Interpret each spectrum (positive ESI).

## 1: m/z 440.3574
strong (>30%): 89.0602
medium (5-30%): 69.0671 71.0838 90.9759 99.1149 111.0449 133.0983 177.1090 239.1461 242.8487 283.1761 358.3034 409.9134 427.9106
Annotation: Best ion formula, uncertain: C22H50NO7+. Much of the strong signal is not assigned to this ion. RT = 1179 s

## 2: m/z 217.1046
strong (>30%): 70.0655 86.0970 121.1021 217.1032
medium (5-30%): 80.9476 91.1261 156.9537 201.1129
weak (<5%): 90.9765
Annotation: Small ions: 86.0970 C5H12N+, 70.0655 C4H8N+. Possible markers: 86.0970 (leucine or isoleucine immonium), 70.0655 (proline immonium). RT = 1182 s

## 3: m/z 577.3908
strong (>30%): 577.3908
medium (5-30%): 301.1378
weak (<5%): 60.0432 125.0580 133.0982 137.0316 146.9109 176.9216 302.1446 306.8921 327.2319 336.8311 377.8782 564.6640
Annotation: Ion formula C28H58NaO10+; adduct and structure open. This ion alone may not settle the call. RT = 1182 s

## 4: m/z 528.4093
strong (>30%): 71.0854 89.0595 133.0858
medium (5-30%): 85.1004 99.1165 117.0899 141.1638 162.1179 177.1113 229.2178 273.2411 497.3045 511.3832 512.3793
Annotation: Tentatively CCCCCCCCCCOCCOCCOCCOCCOCCOCCOCCOCCO or a related isomer (C26H54O9, [M+NH4]+). (p = 0.67). RT = 1182 s.
Annotated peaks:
  512.3793 C25H54NO9+ loss of CH4
  511.3832 C26H55O9+ loss of NH3
  273.2411 C16H33O3+
  177.1113 C8H17O4+
  141.1638 C10H21+
  133.0858 C6H13O3+
  117.0899 C6H13O2+
  99.1165 C7H15+
  89.0595 C4H9O2+
  85.1004 C6H13+
  71.0854 C5H11+
Chance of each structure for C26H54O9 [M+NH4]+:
  0.67 CCCCCCCCCCOCCOCCOCCOCCOCCOCCOCCOCCO
  0.33 something else

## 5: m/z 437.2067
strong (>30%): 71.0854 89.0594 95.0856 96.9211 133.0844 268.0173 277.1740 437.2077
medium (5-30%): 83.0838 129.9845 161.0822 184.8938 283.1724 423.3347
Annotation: Small ions: 95.0856 C7H11+, 89.0594 C4H9O2+, 71.0854 C5H11+. Possible markers: 89.0594 (polyethylene glycol unit). RT = 1185 s

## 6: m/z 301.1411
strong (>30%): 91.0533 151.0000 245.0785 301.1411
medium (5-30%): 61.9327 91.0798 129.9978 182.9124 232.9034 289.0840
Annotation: Best ion formula, uncertain: C16H22NaO4+. (p = 0.90). RT = 1187 s.
Annotated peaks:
  301.1411 C16H22NaO4+ (precursor)
  245.0785 C12H14NaO4+ loss of C4H8
  151.0000 C5H4NaO4+ loss of C11H18
  91.0533 C7H7+

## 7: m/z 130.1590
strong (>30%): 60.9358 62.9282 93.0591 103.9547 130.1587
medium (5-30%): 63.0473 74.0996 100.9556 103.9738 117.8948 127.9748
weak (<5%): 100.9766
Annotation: Best ion formula, uncertain: C8H20N+. Much of the strong signal is not assigned to this ion. RT = 1187 s

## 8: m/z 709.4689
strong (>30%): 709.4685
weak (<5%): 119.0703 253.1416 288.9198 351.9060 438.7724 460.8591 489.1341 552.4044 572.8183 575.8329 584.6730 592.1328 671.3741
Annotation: Best ion formula, uncertain: C34H70NaO13+. This ion alone may not settle the call. RT = 1189 s

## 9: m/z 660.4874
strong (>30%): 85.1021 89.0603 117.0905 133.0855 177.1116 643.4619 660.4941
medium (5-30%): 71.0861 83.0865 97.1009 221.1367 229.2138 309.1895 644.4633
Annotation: Precursor loses NH3 to 643.4619. Small ions: 97.1009 C7H13+, 89.0603 C4H9O2+, 71.0861 C5H11+. Possible markers: 89.0603 (polyethylene glycol unit). RT = 1190 s

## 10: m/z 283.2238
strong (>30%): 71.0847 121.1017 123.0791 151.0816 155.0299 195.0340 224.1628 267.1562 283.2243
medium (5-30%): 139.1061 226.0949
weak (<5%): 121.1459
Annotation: Small ions: 71.0847 C5H11+. RT = 1190 s

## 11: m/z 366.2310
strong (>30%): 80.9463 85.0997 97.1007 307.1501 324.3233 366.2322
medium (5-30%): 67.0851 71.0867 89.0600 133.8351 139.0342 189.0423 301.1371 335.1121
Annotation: Small ions: 97.1007 C7H13+, 89.0600 C4H9O2+. Possible markers: 89.0600 (polyethylene glycol unit). RT = 1190 s

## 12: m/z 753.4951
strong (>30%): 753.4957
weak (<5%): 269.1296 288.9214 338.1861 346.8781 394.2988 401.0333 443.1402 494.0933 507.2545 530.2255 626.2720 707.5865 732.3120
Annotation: Best ion formula, uncertain: C36H74NaO14+. This ion alone may not settle the call. RT = 1192 s

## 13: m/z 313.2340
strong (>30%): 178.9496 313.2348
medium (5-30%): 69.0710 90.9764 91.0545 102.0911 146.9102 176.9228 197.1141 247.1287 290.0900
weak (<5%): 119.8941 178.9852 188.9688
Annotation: Small ions: 91.0545 C7H7+. Possible markers: 91.0545 (benzyl or tropylium). RT = 1192 s

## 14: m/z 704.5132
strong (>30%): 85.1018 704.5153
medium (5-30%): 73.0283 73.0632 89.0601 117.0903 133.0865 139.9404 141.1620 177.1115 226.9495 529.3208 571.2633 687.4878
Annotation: Best ion formula, uncertain: C34H74NO13+. RT = 1193 s

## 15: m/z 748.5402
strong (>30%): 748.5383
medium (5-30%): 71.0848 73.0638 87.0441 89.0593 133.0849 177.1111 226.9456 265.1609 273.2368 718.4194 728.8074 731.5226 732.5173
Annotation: Best ion formula, uncertain: C36H78NO14+. RT = 1195 s

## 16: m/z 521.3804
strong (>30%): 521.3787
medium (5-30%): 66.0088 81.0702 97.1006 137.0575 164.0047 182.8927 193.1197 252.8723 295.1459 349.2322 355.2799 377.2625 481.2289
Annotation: Best ion formula, uncertain: C29H54NaO6+. RT = 1195 s

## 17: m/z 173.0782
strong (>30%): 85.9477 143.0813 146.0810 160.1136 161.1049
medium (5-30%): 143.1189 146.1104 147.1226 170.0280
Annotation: Small ions: 143.0813 C6H11N2O2+. RT = 1196 s

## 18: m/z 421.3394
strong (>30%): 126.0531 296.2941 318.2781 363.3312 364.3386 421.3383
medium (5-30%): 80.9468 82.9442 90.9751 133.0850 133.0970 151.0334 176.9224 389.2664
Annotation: Best ion formula, uncertain: C23H46N2NaO3+. This scan alone may not settle the call. RT = 1198 s

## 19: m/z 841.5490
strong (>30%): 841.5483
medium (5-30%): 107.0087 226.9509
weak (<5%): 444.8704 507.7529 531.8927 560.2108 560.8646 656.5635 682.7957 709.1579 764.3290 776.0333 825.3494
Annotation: Best ion formula, uncertain: C40H82NaO16+. This ion alone may not settle the call. RT = 1198 s

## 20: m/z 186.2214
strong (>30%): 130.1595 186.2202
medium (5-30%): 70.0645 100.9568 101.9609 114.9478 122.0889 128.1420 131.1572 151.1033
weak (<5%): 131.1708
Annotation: Ion formula C12H28N+; adduct and structure open. Class: Organonitrogen compounds. This scan alone may not settle the call. (p = 0.97). RT = 1201 s.
Annotated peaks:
  186.2202 C12H28N+ (precursor)
  130.1595 C8H20N+ loss of C4H8

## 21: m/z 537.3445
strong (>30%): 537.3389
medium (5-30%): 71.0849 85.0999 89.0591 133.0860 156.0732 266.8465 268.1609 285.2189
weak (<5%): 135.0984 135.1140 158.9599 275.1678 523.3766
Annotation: Best ion formula, uncertain: C30H49O8+. This scan alone may not settle the call. RT = 1201 s

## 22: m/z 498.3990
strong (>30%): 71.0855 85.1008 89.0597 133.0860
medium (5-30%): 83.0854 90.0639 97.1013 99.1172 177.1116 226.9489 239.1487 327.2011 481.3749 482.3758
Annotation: Tentatively CCCCCCCCCCCOCCOCCOCCOCCOCCOCCOCCO or a related isomer (C25H52O8, [M+NH4]+). Class: Organooxygen compounds. (p = 0.53). RT = 1203 s.
Annotated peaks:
  481.3749 C25H53O8+ loss of NH3
  327.2011 C14H31O8+ loss of C11H25N
  239.1487 C10H23O6+
  177.1116 C8H17O4+
  133.0860 C6H13O3+
  99.1172 C7H15+
  97.1013 C7H13+
  89.0597 C4H9O2+
  85.1008 C6H13+
  83.0854 C6H11+
  71.0855 C5H11+
Chance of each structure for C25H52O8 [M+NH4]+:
  0.53 CCCCCCCCCCCOCCOCCOCCOCCOCCOCCOCCO
  0.47 something else

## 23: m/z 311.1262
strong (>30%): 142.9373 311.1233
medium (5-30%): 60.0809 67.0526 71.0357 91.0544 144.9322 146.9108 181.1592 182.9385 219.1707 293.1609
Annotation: Small ions: 91.0544 C7H7+, 60.0809 C3H10N+. Possible markers: 91.0544 (benzyl or tropylium). RT = 1203 s

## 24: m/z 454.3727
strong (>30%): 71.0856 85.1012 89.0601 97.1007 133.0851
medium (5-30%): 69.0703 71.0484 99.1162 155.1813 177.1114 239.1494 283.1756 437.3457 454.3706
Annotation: Tentatively CCCCCCCCCCCOCCOCCOCCOCCOCCOCCO or a related isomer (C23H48O7, [M+NH4]+). (p = 0.62). RT = 1204 s.
Annotated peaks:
  454.3706 C23H52NO7+ (precursor)
  437.3457 C23H49O7+ loss of NH3
  283.1756 C12H27O7+ loss of C11H25N
  239.1494 C10H23O6+
  177.1114 C8H17O4+
  133.0851 C6H13O3+
  99.1162 C7H15+
  97.1007 C7H13+
  89.0601 C4H9O2+
  85.1012 C6H13+
  71.0856 C5H11+
  71.0484 C4H7O+
  69.0703 C5H9+
Chance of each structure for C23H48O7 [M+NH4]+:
  0.62 CCCCCCCCCCCOCCOCCOCCOCCOCCOCCO
  0.38 something else

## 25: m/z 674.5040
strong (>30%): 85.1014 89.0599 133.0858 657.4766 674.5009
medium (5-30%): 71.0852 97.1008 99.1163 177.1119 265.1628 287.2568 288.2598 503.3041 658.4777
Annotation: Likely formula C33H68O12 ([M+NH4]+, ion C33H72NO12+). (p = 0.74). RT = 1206 s.
Annotated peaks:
  674.5009 C33H72NO12+ (precursor)
  657.4766 C33H69O12+ loss of NH3
  503.3041 C22H47O12+ loss of C11H25N
  287.2568 C17H35O3+
  265.1628 C12H25O6+
  177.1119 C8H17O4+
  133.0858 C6H13O3+
  99.1163 C7H15+
  97.1008 C7H13+
  89.0599 C4H9O2+
  85.1014 C6H13+
  71.0852 C5H11+

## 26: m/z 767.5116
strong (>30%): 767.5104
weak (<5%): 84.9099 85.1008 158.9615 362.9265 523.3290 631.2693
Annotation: Ion formula C37H76NaO14+; adduct and structure open. This ion alone may not settle the call. RT = 1208 s

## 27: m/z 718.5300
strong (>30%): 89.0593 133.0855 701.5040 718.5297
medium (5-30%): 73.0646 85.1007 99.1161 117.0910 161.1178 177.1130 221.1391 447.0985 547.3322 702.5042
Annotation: Tentatively CCCCCCCCCCCOCCOCCOCCOCCOCCOCCOCCOCCOCCOCCOCCOCCO or a related isomer (C35H72O13, [M+NH4]+). (p = 0.51). RT = 1209 s.
Annotated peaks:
  718.5297 C35H76NO13+ (precursor)
  701.5040 C35H73O13+ loss of NH3
  547.3322 C24H51O13+ loss of C11H25N
  221.1391 C10H21O5+
  161.1178 C8H17O3+
  133.0855 C6H13O3+
  117.0910 C6H13O2+
  99.1161 C7H15+
  89.0593 C4H9O2+
  85.1007 C6H13+
  73.0646 C4H9O+
Chance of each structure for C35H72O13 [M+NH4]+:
  0.43 CCCCCCCCCCCOCCOCCOCCOCCOCCOCCOCCOCCOCCOCCOCCOCCO
  0.57 something else

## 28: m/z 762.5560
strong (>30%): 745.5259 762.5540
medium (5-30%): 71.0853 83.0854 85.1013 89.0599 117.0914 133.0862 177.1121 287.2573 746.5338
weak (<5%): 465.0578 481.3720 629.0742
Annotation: Likely formula C37H76O14 ([M+NH4]+, ion C37H80NO14+). (p = 0.74). RT = 1209 s.
Annotated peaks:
  762.5540 C37H80NO14+ (precursor)
  745.5259 C37H77O14+ loss of NH3
  481.3720 C25H53O8+
  287.2573 C17H35O3+
  177.1121 C8H17O4+
  133.0862 C6H13O3+
  117.0914 C6H13O2+
  89.0599 C4H9O2+
  85.1013 C6H13+
  83.0854 C6H11+
  71.0853 C5H11+
Chance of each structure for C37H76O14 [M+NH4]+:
  0.20 CCCCCCCCCCCOCCOCCOCCOCCOCCOCCOCCOCCOCCOCCOCCOCCOCCO
  0.80 something else

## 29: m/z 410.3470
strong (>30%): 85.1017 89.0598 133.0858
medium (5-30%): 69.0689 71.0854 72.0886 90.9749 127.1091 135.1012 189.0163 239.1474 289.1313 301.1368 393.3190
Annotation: Tentatively 2-[2-[2-[2-(2-undecoxyethoxy)ethoxy]ethoxy]ethoxy]ethanol, CCCCCCCCCCCOCCOCCOCCOCCOCCO or a related isomer (C21H44O6, [M+NH4]+). Class: Organooxygen compounds. (p = 0.52). RT = 1209 s.
Annotated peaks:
  393.3190 C21H45O6+ loss of NH3
  239.1474 C10H23O6+ loss of C11H25N
  135.1012 C6H15O3+
  85.1017 C6H13+
  71.0854 C5H11+
  69.0689 C5H9+
Chance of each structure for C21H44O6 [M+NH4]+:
  0.52 2-[2-[2-[2-(2-undecoxyethoxy)ethoxy]ethoxy]ethoxy]ethanol, CCCCCCCCCCCOCCOCCOCCOCCOCCO
  0.06 CC(C)CCCCCCCCOCCOCCOCCOCCOCCO
  0.05 CCCCCCCC(C)CCOCCOCCOCCOCCOCCO
  0.05 CCC(C)CCCCCCCOCCOCCOCCOCCOCCO
  0.32 something else

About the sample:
Sample origin: Homo sapiens
MS platform: 6540 Q-TOF LC/MS
Sample metadata: time: 16 h; material: MAIT cells (CD161+ TCR Va7.2+), intracellular extract; treatment: IL-12/IL-18 plus anti-CD3/CD28
Data set: Metabolomics Workbench ST001653 - GNPS Mucosal-Associated-Invariant-T (MAIT) cells stimulated with IL-12/IL-12, anti-CD3/CD28 or both for 16 hours
